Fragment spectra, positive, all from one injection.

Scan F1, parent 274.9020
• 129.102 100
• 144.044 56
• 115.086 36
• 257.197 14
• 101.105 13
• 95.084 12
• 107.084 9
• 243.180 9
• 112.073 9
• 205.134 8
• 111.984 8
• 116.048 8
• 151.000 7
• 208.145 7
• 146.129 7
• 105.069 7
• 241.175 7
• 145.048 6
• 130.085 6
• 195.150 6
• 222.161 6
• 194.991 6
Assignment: No annotation. tR 6.8 min.

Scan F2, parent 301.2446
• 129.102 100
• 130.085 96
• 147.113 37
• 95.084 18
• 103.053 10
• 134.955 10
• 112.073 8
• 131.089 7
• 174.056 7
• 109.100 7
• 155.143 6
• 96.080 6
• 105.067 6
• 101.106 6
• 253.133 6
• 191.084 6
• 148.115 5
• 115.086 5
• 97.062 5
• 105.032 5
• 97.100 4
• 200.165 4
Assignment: [M+H]+ of C16H32N2O3; best candidate, uncertain: Lys-C10:0, CCCCCCCCCC(=O)NC(CCCCN)C(=O)O. A better scan would help confirm this. tR 6.8 min.
Annotated peaks: 200.165 = C11H22NO2+ (loss of C5H11NO) | 155.143 = C10H19O+ (loss of C6H14N2O2) | 147.113 = C6H15N2O2+ (loss of C10H18O) | 130.085 = C6H12NO2+ (loss of C10H21NO) | 115.086 = C5H11N2O+ (loss of C11H22O2) | 112.073 = C6H10NO+ (loss of C10H23NO2) | 109.100 = C8H13+ (loss of C8H20N2O3) | 105.067 = C3H9N2O2+ (loss of C13H24O) | 105.032 = C7H5O+ (loss of C9H28N2O2) | 103.053 = C8H7+ (loss of C8H26N2O3) | 101.106 = C5H13N2+ | 97.100 = C7H13+ | 96.080 = C6H10N+ | 95.084 = C7H11+
Candidates for C16H32N2O3 [M+H]+, with the chance of each: 0.54 Lys-C10:0, CCCCCCCCCC(=O)NC(CCCCN)C(=O)O | 0.46 not listed

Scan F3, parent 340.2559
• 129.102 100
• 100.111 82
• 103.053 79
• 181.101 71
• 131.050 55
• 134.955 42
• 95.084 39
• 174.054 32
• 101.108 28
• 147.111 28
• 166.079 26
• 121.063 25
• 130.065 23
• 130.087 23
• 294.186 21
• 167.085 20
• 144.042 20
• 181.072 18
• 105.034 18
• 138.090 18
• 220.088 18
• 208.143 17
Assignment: By mass alone: 147.111 C6H15N2O2+, 101.108 C5H13N2+, 100.111 C6H14N+. Ranked ion formulas (unconfirmed): C18H34N3O3+ 0.27. tR 6.8 min.

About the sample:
Source: Photorhabdus or Xenorhabdus
MS platform: impact
Preparation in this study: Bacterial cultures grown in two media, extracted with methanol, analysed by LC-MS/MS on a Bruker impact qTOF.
Method: Bruker impact qTOF LC-MS/MS
Extract: methanol
Material: bacterial culture extract
Data set: PhotoXeno Thai screen
